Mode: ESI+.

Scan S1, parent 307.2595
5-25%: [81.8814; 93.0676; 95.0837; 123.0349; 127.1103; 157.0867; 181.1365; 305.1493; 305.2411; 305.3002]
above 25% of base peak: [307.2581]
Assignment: Ion formula C18H36NaO2+; adduct and structure open. This ion alone may not settle the call. RT 12.2 min.

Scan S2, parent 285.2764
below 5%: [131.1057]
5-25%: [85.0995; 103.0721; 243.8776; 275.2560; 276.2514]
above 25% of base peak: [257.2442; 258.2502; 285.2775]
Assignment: [M+H]+ of C18H36O2; a weak lead is ethyl hexadecanoate, CCCCCCCCCCCCCCCC(=O)OCC or something close to it. RT 12.2 min.
Chance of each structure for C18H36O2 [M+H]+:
  0.69 ethyl hexadecanoate, CCCCCCCCCCCCCCCC(=O)OCC
  0.31 none of these
Fragment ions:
  285.2775: C18H37O2+ precursor
  257.2442: C16H33O2+ (C2H4 lost)
  131.1057: C7H15O2+
  85.0995: C6H13+

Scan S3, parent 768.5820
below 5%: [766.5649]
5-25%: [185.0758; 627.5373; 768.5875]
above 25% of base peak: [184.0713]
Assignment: Probably PC O-36:4, C44H82NO7P, as [M+H]+. This scan alone may not settle the call. RT 12.1 min.
Fragment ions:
  768.5875: C44H83NO7P+ precursor
  184.0713: C5H15NO4P+

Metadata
Sample origin: Mus musculus
Acquired on: maXis
Preparation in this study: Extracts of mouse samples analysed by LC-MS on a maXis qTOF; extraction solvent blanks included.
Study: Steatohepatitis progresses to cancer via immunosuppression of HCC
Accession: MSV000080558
